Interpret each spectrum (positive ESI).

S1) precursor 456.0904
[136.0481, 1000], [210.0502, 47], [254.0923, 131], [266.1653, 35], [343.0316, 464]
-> Tentative formulas, best first: C14H22N3O12S+ (score 0.54, explains 93%). If right, neutral C14H21N3O12S, [M+H]+. Eluted at 2.6 min.

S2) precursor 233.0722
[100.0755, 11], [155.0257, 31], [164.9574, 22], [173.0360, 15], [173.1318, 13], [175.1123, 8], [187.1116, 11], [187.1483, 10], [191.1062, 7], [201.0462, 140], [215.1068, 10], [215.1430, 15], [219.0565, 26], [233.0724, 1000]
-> Tentative composition C13H14O2P+. The call may need more than this one scan. Estimated probability 0.73. Eluted at 3.3 min.
Assigned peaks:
  155.0257 = C7H8O2P+ (C6H6 lost)
  219.0565 = C12H12O2P+ (CH2 lost)
  233.0724 = C13H14O2P+ precursor
Candidates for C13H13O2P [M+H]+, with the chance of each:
  [methoxy(phenyl)phosphoryl]benzene, COP(=O)(c1ccccc1)c1ccccc1, p=40%
  not listed, p=60%

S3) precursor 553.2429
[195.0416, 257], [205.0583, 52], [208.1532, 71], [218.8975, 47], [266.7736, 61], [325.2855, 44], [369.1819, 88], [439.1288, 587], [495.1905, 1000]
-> No annotation. Eluted at 3.7 min.

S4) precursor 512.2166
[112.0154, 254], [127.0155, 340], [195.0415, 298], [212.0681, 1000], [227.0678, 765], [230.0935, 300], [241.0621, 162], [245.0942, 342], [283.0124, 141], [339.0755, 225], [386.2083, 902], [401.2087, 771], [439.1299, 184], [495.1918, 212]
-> Mass differences fit NH3 to 495.1918. Eluted at 3.8 min.

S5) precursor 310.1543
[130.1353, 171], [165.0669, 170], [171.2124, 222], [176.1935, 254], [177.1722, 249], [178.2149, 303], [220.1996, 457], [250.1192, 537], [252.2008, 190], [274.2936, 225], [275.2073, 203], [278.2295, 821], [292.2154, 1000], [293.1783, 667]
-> Tentative composition C18H20N3O2+. Some main peaks are unassigned, so the spectrum may be mixed. Eluted at 4.0 min.

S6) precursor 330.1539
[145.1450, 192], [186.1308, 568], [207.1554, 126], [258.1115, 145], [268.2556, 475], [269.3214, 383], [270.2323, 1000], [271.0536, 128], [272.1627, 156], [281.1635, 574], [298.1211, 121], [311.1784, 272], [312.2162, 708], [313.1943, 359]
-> Small ions: 145.1450 C6H17N4+. Eluted at 7.1 min.

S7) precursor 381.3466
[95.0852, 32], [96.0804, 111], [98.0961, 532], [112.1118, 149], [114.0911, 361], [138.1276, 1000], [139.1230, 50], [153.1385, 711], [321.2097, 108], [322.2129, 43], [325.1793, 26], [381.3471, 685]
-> Tentative composition C23H45N2O2+. Estimated probability 0.68. Eluted at 9.3 min.
Assigned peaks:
  96.0804 = C6H10N+
  98.0961 = C6H12N+
  112.1118 = C7H14N+
  114.0911 = C6H12NO+
  138.1276 = C9H16N+
  139.1230 = C8H15N2+
  153.1385 = C9H17N2+
  381.3471 = C23H45N2O2+ precursor

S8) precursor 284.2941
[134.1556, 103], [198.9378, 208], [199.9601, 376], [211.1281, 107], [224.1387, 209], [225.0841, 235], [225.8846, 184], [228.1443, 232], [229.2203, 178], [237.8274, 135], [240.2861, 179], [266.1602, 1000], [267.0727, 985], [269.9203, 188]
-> Tentative composition C18H38NO+. Some main peaks are unassigned, so the spectrum may be mixed. Eluted at 10.5 min.

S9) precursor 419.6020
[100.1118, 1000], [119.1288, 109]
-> Small ions: 119.1288 C4H15N4+, 100.1118 C6H14N+. Eluted at 16.4 min.

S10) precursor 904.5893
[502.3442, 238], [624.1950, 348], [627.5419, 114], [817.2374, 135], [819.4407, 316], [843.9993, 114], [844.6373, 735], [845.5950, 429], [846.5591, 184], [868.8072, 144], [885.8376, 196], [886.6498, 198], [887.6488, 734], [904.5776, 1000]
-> Tentative composition C47H87NO13P+. Some main peaks are unassigned, so the spectrum may be mixed. Eluted at 17.3 min.

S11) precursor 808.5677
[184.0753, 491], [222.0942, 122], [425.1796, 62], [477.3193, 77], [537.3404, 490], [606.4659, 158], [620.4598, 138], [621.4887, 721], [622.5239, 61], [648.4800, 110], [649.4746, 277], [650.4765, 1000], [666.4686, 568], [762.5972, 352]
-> Tentative composition C42H83NO11P+. Likely class: Glycerophospholipids. Estimated probability 0.58. Eluted at 17.4 min.
Assigned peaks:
  184.0753 = C12H10NO+
  622.5239 = C34H72NO8+
  650.4765 = C34H69NO8P+
  666.4686 = C34H69NO9P+
Candidates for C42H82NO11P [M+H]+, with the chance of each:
  CCCCCCCCCCCCCCCC(=O)OCC(COP(=O)([O-])OCC[N+](C)(C)C)OC(=O)CCCCCCCC1OOC(CCCCCCCC)O1, p=22%
  not listed, p=78%

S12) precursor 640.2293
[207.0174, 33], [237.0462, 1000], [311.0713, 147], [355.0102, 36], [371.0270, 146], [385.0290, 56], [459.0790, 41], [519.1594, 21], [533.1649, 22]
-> Tentative formulas, best first: C30H37F3N3O7S+ (score 0.25, explains 97%). Eluted at 19.7 min.

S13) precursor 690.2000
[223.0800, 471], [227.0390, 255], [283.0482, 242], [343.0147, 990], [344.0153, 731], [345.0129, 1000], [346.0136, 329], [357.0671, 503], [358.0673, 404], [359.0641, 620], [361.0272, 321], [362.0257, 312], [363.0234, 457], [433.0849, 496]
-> No annotation. Eluted at 21.8 min.

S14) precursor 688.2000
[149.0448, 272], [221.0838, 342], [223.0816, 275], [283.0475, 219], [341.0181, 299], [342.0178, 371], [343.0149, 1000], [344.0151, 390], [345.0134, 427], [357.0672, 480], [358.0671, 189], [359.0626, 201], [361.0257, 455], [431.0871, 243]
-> Small ions: 149.0448 C5H9O5+. Eluted at 21.8 min.

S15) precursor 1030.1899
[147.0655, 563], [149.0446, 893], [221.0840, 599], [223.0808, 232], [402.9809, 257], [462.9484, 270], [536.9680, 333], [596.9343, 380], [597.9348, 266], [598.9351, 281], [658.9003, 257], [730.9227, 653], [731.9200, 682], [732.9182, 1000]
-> Small ions: 149.0446 C5H9O5+, 147.0655 C6H11O4+. Eluted at 22.6 min.

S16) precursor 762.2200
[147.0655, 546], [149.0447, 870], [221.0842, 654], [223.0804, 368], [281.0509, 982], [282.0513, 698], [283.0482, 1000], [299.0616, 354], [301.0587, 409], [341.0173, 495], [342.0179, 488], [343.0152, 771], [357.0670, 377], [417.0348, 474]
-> Small ions: 149.0447 C5H9O5+, 147.0655 C6H11O4+. Eluted at 22.7 min.

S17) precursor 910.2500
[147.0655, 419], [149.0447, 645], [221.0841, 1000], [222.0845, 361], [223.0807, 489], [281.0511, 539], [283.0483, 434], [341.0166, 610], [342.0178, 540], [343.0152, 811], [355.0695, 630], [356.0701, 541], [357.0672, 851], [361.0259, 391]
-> Small ions: 149.0447 C5H9O5+, 147.0655 C6H11O4+. Eluted at 24.1 min.

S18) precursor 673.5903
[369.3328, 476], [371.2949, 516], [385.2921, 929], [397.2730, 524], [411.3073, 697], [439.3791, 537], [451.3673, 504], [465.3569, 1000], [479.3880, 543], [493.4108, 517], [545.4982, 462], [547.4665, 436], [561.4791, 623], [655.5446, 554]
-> Tentative composition C47H77O2+. This ion alone may not settle the call. Some main peaks are unassigned, so the spectrum may be mixed. Eluted at 28.1 min.

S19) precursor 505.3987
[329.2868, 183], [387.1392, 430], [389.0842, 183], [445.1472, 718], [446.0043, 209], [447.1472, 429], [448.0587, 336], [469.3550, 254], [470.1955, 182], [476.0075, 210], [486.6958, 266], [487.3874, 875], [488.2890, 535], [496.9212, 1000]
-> Tentative composition C30H53N2O4+. Some main peaks are unassigned, so the spectrum may be mixed. Eluted at 34.0 min.

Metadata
Source: Homo sapiens
Instrument: LTQ Velos ETD
This injection: clinical group: reference population, no known metabolic disease; material: cerebrospinal fluid; method: LC-MS/MS lipidomics, positive mode
Data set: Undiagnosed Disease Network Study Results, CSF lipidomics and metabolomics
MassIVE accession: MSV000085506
